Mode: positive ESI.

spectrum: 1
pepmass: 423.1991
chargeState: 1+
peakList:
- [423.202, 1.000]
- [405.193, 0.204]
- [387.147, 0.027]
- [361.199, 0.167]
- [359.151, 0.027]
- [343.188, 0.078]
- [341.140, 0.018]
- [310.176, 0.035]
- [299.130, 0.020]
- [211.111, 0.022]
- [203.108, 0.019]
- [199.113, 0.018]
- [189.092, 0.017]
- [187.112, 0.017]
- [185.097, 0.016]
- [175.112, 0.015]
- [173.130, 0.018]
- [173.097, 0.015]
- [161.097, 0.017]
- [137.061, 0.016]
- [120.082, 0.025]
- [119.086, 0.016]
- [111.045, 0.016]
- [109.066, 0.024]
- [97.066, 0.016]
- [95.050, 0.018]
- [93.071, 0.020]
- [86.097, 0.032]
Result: Small ions: 119.086 C9H11+, 111.045 C6H7O2+, 109.066 C7H9O+, 97.066 C6H9O+. Retention 274 s.

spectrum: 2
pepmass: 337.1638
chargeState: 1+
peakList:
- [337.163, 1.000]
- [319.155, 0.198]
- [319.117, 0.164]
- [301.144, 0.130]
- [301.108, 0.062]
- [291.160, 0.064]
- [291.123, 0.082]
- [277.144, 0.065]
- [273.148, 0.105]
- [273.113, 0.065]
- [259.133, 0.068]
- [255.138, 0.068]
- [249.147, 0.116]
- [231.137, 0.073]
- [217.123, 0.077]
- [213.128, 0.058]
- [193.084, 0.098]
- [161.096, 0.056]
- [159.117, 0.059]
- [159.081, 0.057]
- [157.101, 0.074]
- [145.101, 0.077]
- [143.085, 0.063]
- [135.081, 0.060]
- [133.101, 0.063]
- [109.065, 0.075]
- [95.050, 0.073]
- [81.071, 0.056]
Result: Neutral losses: H2O to 319.155, 2 H2O to 301.144, C2H6O to 291.123, CH2O2 + H2O to 273.148. Small ions: 159.117 C12H15+, 157.101 C12H13+, 143.085 C11H11+, 109.065 C7H9O+, 95.050 C6H7O+, 81.071 C6H9+. Retention 301 s.

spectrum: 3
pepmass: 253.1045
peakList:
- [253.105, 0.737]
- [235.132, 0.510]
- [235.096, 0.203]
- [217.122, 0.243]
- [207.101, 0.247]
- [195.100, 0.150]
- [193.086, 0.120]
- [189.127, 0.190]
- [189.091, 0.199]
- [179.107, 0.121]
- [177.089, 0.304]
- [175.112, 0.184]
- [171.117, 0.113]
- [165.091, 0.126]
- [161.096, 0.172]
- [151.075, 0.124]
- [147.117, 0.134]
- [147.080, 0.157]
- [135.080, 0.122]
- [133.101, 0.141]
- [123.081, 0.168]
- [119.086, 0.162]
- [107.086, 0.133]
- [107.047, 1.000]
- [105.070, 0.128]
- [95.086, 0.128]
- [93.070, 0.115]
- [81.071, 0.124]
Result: C11H18NaO5+; most likely C11H18O5 as [M+Na]+. No structure assigned. A better scan would help confirm this. Retention 278 s.
Fragment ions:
- 253.105: precursor
- 195.100: C9H16NaO3+
- 193.086: C11H13O3+
- 179.107: C11H15O2+
- 177.089: C9H14NaO2+
- 165.091: C10H13O2+
- 161.096: C11H13O+
- 151.075: C9H11O2+
- 147.080: C10H11O+
- 119.086: C9H11+
- 107.086: C8H11+
- 107.047: C5H8NaO+
- 105.070: C8H9+
- 95.086: C7H11+
- 93.070: C7H9+
- 81.071: C6H9+

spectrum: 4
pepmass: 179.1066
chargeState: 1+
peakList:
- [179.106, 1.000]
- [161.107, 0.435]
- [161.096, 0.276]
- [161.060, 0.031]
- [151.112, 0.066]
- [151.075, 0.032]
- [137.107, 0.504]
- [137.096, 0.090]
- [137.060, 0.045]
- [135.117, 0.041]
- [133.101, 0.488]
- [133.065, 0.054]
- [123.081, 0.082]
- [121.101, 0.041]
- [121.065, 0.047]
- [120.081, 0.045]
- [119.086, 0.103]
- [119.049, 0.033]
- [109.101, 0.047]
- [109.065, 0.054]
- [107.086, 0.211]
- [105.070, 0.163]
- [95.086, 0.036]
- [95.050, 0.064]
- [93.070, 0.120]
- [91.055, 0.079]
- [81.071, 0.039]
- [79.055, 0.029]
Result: Composition C11H15O2+; not identified further. Retention 291 s.
Fragment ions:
- 179.106: precursor
- 161.096: C11H13O+
- 151.112: C10H15O+
- 151.075: C9H11O2+
- 137.096: C9H13O+
- 137.060: C8H9O2+
- 135.117: C10H15+
- 133.065: C9H9O+
- 121.065: C8H9O+
- 119.086: C9H11+
- 119.049: C8H7O+
- 109.101: C8H13+
- 109.065: C7H9O+
- 107.086: C8H11+
- 105.070: C8H9+
- 95.086: C7H11+
- 95.050: C6H7O+
- 93.070: C7H9+
- 91.055: C7H7+
- 81.071: C6H9+
- 79.055: C6H7+
Ranked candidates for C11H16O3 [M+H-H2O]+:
- Loliolide, CC1(C)CC(O)CC2(C)OC(=O)C=C12 0.12
- something else 0.88

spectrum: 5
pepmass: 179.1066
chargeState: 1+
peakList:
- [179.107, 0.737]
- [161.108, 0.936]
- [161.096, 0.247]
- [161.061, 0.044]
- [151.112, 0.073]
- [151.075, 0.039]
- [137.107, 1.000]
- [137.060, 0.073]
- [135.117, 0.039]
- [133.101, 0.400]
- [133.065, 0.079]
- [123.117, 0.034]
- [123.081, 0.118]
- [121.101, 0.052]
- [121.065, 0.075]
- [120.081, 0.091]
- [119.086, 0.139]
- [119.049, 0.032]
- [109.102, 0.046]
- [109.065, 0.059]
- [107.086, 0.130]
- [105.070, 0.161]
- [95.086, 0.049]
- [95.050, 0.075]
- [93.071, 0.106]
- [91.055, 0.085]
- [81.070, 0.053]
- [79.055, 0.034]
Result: Composition C11H15O2+; not identified further. Retention 286 s.

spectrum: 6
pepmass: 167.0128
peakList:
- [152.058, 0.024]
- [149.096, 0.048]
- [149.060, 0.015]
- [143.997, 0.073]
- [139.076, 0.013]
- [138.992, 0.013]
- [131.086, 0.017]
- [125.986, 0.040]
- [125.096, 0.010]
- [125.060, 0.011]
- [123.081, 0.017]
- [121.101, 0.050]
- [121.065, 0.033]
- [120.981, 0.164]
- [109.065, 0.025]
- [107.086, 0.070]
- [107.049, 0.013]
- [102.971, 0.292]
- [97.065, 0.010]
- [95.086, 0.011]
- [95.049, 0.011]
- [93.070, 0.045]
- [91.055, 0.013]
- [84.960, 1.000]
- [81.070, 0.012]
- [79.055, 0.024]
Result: Likely inorganic or metal-containing ion. Retention 275 s.

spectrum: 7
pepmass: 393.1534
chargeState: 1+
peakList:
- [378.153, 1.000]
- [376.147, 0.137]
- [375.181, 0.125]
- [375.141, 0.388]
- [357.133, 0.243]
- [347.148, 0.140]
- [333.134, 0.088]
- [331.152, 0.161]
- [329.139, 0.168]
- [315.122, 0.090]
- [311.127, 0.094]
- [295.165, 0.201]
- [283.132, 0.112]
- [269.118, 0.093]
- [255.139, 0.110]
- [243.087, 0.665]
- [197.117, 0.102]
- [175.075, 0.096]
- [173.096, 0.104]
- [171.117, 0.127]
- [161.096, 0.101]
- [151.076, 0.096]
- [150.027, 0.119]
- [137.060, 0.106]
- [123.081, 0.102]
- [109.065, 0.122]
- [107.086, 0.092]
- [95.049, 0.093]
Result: Ion formula probably C20H25O8+. A better scan would help confirm this. Retention 294 s.
Fragment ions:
- 357.133: C20H21O6+
- 347.148: C19H23O6+
- 333.134: C18H21O6+
- 329.139: C19H21O5+
- 315.122: C18H19O5+
- 311.127: C19H19O4+
- 283.132: C18H19O3+
- 269.118: C17H17O3+
- 255.139: C17H19O2+
- 243.087: C11H15O6+
- 197.117: C11H17O3+
- 175.075: C11H11O2+
- 173.096: C12H13O+
- 171.117: C13H15+
- 161.096: C11H13O+
- 151.076: C9H11O2+
- 137.060: C8H9O2+
- 109.065: C7H9O+
- 107.086: C8H11+
- 95.049: C6H7O+

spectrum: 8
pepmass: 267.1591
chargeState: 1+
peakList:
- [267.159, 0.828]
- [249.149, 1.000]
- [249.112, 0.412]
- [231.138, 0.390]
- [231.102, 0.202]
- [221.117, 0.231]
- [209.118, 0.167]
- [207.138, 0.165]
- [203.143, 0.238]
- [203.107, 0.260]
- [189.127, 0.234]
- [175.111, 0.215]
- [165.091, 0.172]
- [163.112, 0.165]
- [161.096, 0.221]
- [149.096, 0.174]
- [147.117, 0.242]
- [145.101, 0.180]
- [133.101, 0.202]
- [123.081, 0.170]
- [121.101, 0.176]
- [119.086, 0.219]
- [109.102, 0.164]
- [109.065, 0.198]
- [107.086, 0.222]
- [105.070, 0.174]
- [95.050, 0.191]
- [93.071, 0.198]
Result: C15H23O4+; most likely C15H22O4 as [M+H]+. No structure assigned. Retention 301 s.
Fragment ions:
- 267.159: precursor
- 249.149: C15H21O3+
- 231.138: C15H19O2+
- 221.117: C13H17O3+
- 209.118: C12H17O3+
- 207.138: C13H19O2+
- 203.143: C14H19O+
- 203.107: C13H15O2+
- 189.127: C13H17O+
- 175.111: C12H15O+
- 165.091: C10H13O2+
- 163.112: C11H15O+
- 161.096: C11H13O+
- 149.096: C10H13O+
- 147.117: C11H15+
- 119.086: C9H11+
- 109.102: C8H13+
- 109.065: C7H9O+
- 107.086: C8H11+
- 105.070: C8H9+
- 95.050: C6H7O+
- 93.071: C7H9+
Ranked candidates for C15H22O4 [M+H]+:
- CC1=COC2OC3(C)CCC4C(C)CCC1C24OO3 0.21
- Deoxyartemisinin, CC1CCC2C(C)C(=O)OC3OC4(C)CCC1C32O4 0.03
- something else 0.76

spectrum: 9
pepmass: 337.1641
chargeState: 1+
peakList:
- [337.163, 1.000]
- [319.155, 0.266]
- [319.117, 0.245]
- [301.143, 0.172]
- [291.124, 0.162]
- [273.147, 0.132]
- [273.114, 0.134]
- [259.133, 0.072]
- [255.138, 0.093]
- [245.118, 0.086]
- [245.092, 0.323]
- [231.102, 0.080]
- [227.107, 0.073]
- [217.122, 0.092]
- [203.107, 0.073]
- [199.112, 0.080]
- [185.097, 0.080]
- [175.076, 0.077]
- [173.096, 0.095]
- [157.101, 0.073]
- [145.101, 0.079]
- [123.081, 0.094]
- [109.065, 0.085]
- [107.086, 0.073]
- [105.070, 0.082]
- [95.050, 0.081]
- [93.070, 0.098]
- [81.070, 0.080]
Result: Neutral losses: H2O to 319.155, 2 H2O to 301.143, C6H12O6 to 157.101. Small ions: 157.101 C12H13+, 109.065 C7H9O+, 107.086 C8H11+, 105.070 C8H9+, 95.050 C6H7O+, 93.070 C7H9+, 81.070 C6H9+. Retention 292 s.

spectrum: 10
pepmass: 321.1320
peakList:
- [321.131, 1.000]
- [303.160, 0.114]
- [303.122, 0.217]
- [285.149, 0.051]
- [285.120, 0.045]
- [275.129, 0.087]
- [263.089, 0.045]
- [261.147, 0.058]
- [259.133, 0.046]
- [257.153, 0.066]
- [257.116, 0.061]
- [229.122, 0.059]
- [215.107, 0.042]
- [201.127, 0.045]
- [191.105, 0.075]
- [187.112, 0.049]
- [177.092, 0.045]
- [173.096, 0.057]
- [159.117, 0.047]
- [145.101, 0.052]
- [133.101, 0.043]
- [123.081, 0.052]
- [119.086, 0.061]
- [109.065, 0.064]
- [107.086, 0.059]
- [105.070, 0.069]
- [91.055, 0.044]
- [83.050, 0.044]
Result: Neutral losses: H2O to 303.122, CH2O2 + H2O to 257.116. Small ions: 159.117 C12H15+, 119.086 C9H11+, 109.065 C7H9O+, 107.086 C8H11+, 105.070 C8H9+, 91.055 C7H7+, 83.050 C5H7O+. Often a marker: 91.055 (benzyl or tropylium); isomers are possible. Retention 300 s.

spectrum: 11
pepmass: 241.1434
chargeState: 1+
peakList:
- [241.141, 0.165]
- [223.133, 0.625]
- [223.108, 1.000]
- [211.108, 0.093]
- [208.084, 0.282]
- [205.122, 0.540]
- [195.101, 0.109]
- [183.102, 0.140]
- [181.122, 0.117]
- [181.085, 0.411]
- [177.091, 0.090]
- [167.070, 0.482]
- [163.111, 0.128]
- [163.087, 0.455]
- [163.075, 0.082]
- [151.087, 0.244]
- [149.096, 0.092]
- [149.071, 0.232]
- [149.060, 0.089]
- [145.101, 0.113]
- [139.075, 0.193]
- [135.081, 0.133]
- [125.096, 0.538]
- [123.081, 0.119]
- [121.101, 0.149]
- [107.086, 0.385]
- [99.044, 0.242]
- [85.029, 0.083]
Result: C13H21O4+; most likely C13H20O4 as [M+H]+. No structure assigned. Retention 282 s.
Fragment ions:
- 241.141: precursor
- 223.133: C13H19O3+
- 205.122: C13H17O2+
- 195.101: C11H15O3+
- 183.102: C10H15O3+
- 181.122: C11H17O2+
- 177.091: C11H13O2+
- 167.070: C9H11O3+
- 163.111: C11H15O+
- 163.075: C10H11O2+
- 149.096: C10H13O+
- 139.075: C8H11O2+
- 125.096: C8H13O+
- 107.086: C8H11+
- 99.044: C5H7O2+
- 85.029: C4H5O2+

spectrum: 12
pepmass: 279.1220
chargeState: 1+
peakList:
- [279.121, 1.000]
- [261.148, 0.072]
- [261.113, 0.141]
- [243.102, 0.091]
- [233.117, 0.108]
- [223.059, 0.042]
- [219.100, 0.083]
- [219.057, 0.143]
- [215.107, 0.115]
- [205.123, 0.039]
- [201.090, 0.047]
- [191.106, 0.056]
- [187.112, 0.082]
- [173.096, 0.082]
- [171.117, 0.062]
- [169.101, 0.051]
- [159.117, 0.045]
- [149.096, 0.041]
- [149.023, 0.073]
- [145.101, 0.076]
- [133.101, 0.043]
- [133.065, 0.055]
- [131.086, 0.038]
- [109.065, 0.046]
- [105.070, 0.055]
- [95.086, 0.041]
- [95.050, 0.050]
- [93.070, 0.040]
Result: Neutral losses: H2O to 261.113, 2 H2O to 243.102, CH2O2 to 233.117, CH2O2 + H2O to 215.107. Small ions: 171.117 C13H15+, 159.117 C12H15+, 149.096 C10H13O+, 131.086 C10H11+, 109.065 C7H9O+, 105.070 C8H9+, 95.086 C7H11+, 95.050 C6H7O+, 93.070 C7H9+. Retention 288 s.

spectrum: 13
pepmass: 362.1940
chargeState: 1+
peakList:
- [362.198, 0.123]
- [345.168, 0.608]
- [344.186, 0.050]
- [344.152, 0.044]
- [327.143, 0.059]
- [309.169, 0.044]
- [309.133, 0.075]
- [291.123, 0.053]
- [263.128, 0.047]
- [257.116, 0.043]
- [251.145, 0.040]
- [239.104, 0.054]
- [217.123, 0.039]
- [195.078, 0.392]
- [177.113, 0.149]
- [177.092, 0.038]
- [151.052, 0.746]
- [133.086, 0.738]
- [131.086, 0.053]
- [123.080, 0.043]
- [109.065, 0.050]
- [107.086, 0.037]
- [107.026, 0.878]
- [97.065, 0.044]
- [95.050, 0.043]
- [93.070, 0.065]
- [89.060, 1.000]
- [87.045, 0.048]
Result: Tentatively OCCOCCOCCOCCOCCOCCOCCCl (C14H29ClO7, [M+NH4]+). Likely class: Organooxygen compounds. Retention 287 s.
Fragment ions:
- 362.198: precursor
- 345.168: C14H30ClO7+
- 257.116: C10H22ClO5+
- 195.078: C8H16ClO3+
- 177.113: C8H17O4+
- 151.052: C6H12ClO2+
- 131.086: C10H11+
- 109.065: C7H9O+
- 107.026: C4H8ClO+
- 97.065: C6H9O+
- 95.050: C6H7O+
- 93.070: C7H9+
- 89.060: C4H9O2+
- 87.045: C4H7O2+
Ranked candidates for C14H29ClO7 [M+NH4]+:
- OCCOCCOCCOCCOCCOCCOCCCl 0.61
- something else 0.39

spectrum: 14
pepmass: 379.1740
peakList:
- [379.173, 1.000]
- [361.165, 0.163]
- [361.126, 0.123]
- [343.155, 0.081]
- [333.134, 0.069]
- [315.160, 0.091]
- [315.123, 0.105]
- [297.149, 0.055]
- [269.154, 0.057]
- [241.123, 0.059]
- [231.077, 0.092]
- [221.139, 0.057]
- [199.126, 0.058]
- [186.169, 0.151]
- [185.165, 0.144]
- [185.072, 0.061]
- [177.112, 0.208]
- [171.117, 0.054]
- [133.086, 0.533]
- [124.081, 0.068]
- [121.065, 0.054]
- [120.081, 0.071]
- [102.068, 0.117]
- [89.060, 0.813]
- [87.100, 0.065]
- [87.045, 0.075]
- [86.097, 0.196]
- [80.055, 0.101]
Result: Neutral losses: H2O to 361.165, CH2O2 + H2O to 315.160. Small ions: 171.117 C13H15+, 121.065 C8H9O+, 120.081 C8H10N+, 89.060 C4H9O2+, 87.045 C4H7O2+, 86.097 C5H12N+. Often a marker: 89.060 (polyethylene glycol unit), 86.097 (leucine or isoleucine immonium); isomers are possible. Retention 300 s.

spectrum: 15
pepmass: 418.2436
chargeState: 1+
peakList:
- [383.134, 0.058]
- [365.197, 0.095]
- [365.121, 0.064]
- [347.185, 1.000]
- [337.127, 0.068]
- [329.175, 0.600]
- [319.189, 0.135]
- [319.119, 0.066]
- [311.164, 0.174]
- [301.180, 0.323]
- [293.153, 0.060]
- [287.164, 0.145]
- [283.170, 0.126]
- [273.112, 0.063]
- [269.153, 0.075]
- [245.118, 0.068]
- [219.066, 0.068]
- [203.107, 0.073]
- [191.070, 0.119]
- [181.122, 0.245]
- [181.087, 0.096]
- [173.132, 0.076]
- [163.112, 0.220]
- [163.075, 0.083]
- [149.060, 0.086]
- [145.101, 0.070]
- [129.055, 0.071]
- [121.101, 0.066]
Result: Ion formula probably C20H36NO8+. Retention 284 s.
Fragment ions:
- 365.197: C20H29O6+
- 347.185: C20H27O5+
- 329.175: C20H25O4+
- 301.180: C19H25O3+
- 287.164: C18H23O3+
- 283.170: C19H23O2+
- 219.066: C12H11O4+
- 203.107: C13H15O2+
- 191.070: C11H11O3+
- 181.122: C11H17O2+
- 181.087: C10H13O3+
- 173.132: C13H17+
- 163.112: C11H15O+
- 163.075: C10H11O2+
- 149.060: C9H9O2+
- 129.055: C6H9O3+

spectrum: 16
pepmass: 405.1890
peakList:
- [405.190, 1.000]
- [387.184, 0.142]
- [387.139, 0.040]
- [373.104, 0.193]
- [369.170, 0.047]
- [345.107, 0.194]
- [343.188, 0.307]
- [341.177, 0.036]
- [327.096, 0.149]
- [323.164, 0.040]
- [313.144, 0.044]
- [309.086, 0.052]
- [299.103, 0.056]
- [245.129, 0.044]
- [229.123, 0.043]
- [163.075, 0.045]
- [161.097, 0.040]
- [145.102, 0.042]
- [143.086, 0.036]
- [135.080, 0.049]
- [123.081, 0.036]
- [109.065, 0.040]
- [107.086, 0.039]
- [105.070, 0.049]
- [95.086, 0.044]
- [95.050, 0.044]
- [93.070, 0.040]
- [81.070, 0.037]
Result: Ion formula probably C20H30NaO7+. A better scan would help confirm this. Retention 302 s.
Fragment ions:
- 405.190: precursor
- 343.188: C19H28NaO4+
- 313.144: C19H21O4+
- 229.123: C15H17O2+
- 163.075: C10H11O2+
- 161.097: C11H13O+
- 143.086: C11H11+
- 109.065: C7H9O+
- 107.086: C8H11+
- 105.070: C8H9+
- 95.086: C7H11+
- 95.050: C6H7O+
- 93.070: C7H9+
- 81.070: C6H9+

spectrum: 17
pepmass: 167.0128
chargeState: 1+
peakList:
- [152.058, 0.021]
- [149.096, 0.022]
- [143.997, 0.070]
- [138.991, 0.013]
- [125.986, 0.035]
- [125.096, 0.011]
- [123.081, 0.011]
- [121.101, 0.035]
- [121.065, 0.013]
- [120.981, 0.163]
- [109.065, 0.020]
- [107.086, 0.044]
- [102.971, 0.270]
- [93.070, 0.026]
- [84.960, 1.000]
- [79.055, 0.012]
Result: Likely inorganic or metal-containing ion. Retention 295 s.

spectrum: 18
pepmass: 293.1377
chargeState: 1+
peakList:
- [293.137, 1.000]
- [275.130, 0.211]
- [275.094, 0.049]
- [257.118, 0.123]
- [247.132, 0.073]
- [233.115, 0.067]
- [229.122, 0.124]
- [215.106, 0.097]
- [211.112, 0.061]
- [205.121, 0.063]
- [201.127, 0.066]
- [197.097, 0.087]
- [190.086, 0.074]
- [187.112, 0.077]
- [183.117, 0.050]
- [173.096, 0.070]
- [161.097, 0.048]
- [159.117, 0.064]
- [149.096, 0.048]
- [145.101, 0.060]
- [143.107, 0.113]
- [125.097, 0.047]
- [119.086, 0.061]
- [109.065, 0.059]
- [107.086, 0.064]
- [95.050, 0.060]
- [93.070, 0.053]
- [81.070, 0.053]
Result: Neutral losses: 2 H2O to 257.118, CH2O2 to 247.132, CH2O2 + H2O to 229.122, C5H8O4 to 161.097. Small ions: 159.117 C12H15+, 149.096 C10H13O+, 143.107 C8H15O2+, 125.097 C8H13O+, 119.086 C9H11+, 109.065 C7H9O+, 107.086 C8H11+, 95.050 C6H7O+, 93.070 C7H9+, 81.070 C6H9+. Retention 303 s.

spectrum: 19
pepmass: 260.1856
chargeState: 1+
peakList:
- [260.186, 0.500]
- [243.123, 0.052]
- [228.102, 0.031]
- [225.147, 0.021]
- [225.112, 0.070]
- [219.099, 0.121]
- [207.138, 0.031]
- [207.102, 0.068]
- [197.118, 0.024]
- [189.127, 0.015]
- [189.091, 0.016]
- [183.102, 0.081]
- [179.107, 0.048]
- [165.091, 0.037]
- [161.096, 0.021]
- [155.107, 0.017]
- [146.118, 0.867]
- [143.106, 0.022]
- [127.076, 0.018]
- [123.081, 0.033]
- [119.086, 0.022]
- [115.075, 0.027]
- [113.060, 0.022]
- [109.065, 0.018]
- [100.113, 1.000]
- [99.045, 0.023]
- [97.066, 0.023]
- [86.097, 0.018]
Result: Ion formula probably C13H26NO4+. Retention 285 s.
Fragment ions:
- 260.186: precursor
- 183.102: C10H15O3+
- 179.107: C11H15O2+
- 146.118: C7H16NO2+
- 100.113: C6H14N+

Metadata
Source given for the study: environmental samples
MS platform: Q Exactive
Study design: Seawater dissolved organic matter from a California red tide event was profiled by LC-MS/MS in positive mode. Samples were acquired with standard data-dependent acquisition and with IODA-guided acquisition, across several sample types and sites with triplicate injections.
Method: DDA acquisition, positive mode
Material: seawater dissolved organic matter
Data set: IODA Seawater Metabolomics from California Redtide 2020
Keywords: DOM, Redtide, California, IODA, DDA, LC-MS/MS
